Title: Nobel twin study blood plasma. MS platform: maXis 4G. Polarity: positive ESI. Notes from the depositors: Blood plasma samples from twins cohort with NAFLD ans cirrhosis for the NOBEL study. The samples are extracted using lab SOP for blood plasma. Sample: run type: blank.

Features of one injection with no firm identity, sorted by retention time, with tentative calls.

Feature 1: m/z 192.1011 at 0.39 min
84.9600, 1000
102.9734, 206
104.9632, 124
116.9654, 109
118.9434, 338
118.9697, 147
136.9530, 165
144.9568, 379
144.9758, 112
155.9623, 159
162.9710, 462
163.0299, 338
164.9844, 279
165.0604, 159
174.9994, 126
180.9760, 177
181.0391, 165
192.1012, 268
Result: Formula: undetermined. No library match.

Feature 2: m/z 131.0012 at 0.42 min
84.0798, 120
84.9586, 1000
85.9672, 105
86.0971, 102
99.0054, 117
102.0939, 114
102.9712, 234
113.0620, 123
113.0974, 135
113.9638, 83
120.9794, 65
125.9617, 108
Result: Mass differences fit C2H6O to 84.9586. Formula: undetermined. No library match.

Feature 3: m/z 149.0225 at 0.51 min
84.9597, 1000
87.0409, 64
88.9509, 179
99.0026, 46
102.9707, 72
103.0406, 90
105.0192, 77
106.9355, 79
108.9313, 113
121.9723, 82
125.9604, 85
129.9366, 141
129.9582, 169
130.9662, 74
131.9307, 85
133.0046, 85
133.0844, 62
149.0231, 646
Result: Reads as inorganic or metal-containing ion. (p = 0.65)

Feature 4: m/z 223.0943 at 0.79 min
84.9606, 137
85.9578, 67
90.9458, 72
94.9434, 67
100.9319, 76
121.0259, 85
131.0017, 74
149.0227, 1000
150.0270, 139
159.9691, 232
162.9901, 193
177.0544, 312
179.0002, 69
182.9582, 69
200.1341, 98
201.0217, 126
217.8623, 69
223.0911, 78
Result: Tentative composition C10H16NaO4+. Another ion of the same compound would help confirm this. Much of the strong signal is not assigned to this ion.

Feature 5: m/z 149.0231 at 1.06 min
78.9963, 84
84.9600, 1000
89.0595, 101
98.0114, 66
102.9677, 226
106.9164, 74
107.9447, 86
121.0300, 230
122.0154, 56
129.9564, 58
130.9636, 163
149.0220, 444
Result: Tentative composition C8H5O3+. Much of the strong signal is not assigned to this ion.

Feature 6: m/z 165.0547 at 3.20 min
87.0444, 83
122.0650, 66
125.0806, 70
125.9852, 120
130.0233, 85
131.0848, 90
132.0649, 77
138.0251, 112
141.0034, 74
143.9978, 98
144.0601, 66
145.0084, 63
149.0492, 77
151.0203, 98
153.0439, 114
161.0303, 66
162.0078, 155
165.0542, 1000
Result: Formula: undetermined. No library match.

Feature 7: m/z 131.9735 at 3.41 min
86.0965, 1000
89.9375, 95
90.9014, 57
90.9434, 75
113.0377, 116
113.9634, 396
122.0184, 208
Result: Mass differences fit H2O to 113.9634. Formula: undetermined. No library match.

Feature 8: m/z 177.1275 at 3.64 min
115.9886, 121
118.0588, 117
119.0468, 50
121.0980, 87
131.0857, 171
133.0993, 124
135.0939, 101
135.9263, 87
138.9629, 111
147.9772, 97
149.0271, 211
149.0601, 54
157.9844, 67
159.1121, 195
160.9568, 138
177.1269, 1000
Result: Tentative composition C12H17O+.

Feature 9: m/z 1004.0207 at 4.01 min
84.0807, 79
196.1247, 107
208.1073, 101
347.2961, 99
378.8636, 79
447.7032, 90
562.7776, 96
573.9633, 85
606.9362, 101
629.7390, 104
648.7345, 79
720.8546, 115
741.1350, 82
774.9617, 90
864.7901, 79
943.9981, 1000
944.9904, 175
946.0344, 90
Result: Mass differences fit C2H4O2 to 943.9981. Formula: undetermined. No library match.

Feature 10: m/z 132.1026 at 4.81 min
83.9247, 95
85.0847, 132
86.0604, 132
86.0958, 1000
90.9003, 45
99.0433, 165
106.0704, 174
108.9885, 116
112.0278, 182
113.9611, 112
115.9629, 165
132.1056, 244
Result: Tentative composition C6H14NO2+. (p = 0.58).
Peak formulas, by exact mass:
86.0958 C5H12N+ (CH2O2 lost)
86.0604 C4H8NO+ (C2H6O lost)
Ranked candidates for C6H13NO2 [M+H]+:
Isoleucine, CCC(C)C(N)C(=O)O, p=0.12
not listed, p=0.88

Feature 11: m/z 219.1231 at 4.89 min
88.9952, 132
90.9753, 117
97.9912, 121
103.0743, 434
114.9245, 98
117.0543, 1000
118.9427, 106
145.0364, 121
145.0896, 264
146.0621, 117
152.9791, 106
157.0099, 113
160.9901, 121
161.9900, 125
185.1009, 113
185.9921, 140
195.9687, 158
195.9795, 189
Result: Tentative composition C10H19O5+. The call may need more than this one scan. Much of the strong signal is not assigned to this ion.

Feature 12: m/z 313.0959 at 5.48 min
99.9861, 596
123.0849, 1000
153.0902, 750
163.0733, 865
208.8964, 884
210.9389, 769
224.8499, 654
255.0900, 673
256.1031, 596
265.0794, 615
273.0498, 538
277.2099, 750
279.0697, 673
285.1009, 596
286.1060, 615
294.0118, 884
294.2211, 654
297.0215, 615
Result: Mass differences fit CO to 285.1009. Formula: undetermined. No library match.

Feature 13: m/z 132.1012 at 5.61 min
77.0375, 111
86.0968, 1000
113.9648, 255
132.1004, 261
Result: Tentative composition C6H14NO2+. (p = 0.80).
Peak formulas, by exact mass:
132.1004 precursor
86.0968 C5H12N+ (CH2O2 lost)

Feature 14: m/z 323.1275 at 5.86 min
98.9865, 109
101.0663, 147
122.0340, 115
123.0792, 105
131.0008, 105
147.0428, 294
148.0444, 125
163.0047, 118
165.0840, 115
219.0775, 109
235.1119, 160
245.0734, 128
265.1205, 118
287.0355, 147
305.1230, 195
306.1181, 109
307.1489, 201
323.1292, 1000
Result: Formula: undetermined. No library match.

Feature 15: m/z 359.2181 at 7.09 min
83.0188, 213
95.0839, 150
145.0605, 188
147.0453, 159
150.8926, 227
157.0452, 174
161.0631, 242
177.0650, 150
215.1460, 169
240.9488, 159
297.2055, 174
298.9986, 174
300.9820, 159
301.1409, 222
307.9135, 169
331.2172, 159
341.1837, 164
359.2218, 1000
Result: Formula: undetermined. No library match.
